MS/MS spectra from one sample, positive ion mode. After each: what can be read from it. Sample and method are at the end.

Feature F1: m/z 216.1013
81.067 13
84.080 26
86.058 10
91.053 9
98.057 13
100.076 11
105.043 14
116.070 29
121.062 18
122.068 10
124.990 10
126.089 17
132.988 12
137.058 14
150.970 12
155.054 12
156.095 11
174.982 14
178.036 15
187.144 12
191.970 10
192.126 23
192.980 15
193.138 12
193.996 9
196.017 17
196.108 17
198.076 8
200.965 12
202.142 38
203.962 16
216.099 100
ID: Fragments with one fitting formula: 84.080 C5H10N+. Often a marker: 84.080 (lysine or pipecolate immonium); isomers are possible. Elutes at 105 s.

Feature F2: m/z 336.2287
86.029 3
88.038 3 C3H6NO2+
112.111 5 C7H14N+
132.054 3
147.109 3
152.070 4 C8H10NO2+
153.060 3
156.069 4
161.063 3
163.107 3 C6H15N2O3+
171.147 4
206.118 49 C12H16NO2+
207.120 8
219.146 4
223.091 3
230.107 4
231.120 3
245.135 3
252.146 4
254.051 4
255.140 4
263.112 3
281.160 3
290.136 5
301.674 4
306.740 3
308.819 3
326.182 3
328.657 8
334.073 3
334.133 7
334.183 10
334.231 3
336.228 100 C18H30N3O3+ precursor
ID: Ion C18H30N3O3+, likely [M+H]+ of C18H29N3O3; structure open. A better scan would help confirm this. Elutes at 124 s.

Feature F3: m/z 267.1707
86.093 4
89.106 5
112.030 9
120.079 8
131.006 4
137.058 86 C8H9O2+
138.060 12
149.073 9
151.077 7
159.115 4
166.084 8
176.116 4
179.074 9
188.122 4
189.086 4
193.040 5
196.050 5
197.148 5
209.047 5
212.935 4
213.077 5
215.021 4
224.046 4
224.129 6 C12H18NO3+
225.120 10
233.212 7
235.097 4
239.040 4
239.076 5
244.024 4
248.075 8
249.115 6
250.144 65 C14H20NO3+
251.146 12
258.114 4
267.170 100 C14H23N2O3+ precursor
ID: Ion C14H23N2O3+, likely [M+H]+ of C14H22N2O3; structure open. Elutes at 115 s.
Ranked candidates for C14H22N2O3 [M+H]+: COc1cc(CCC(=O)NCCCCN)ccc1O, p=0.15 | something else, p=0.85

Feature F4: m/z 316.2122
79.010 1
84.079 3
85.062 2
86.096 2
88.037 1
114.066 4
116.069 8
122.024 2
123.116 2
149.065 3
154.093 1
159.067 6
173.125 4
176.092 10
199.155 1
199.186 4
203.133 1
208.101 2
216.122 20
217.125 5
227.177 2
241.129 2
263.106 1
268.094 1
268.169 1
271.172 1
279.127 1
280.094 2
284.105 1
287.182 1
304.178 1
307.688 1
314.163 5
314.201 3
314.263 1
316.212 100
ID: Best ion formula, uncertain: C16H30NO5+. Elutes at 127 s.

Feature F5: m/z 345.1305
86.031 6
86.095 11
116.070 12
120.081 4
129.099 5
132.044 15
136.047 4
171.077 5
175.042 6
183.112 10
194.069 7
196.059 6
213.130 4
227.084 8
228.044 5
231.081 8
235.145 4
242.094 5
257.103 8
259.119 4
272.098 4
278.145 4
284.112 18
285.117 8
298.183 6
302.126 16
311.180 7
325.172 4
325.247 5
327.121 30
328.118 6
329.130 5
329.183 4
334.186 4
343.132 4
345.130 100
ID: Fragments with one fitting formula: 120.081 C8H10N+, 116.070 C5H10NO2+. Elutes at 113 s.

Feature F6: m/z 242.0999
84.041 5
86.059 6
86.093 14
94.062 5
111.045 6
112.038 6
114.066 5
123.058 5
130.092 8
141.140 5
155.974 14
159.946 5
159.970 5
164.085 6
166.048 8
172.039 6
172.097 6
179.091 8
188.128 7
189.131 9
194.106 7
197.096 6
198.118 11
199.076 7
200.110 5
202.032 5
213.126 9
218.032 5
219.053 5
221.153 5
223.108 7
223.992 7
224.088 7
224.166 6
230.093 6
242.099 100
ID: The ion is C9H17NNaO5+. Another ion of the same compound would help confirm this. Elutes at 103 s.

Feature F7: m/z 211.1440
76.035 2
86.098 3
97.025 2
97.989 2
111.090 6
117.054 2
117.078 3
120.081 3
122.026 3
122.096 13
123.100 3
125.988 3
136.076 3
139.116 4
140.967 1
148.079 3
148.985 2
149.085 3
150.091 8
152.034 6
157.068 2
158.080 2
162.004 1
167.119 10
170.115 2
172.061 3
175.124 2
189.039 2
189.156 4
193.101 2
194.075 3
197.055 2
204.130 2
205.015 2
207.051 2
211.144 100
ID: Best ion formula, uncertain: C11H19N2O2+. Elutes at 120 s.

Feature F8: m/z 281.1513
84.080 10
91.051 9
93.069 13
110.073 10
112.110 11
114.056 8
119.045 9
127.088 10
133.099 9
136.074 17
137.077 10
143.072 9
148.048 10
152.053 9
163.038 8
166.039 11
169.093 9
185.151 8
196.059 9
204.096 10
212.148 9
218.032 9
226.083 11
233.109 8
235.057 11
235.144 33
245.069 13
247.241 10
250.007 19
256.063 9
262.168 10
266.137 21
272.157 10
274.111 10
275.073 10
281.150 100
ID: The ion is C14H21N2O4+. A better scan would help confirm this. Elutes at 104 s.

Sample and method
Organism or sample type: Mus musculus
Acquired on: maXis
Preparation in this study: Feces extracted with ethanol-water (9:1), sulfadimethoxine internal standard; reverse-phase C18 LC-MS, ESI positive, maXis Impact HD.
Material: feces
Method: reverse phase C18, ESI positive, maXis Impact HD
Time: 11 months
Treatment: normal chow diet
Strain: C57Bl/6
Health: NASH, adenomas, no IgA
Antibiotics: none
Genotype: Iga knockout
Extract: ethanol-water (9:1)
Title: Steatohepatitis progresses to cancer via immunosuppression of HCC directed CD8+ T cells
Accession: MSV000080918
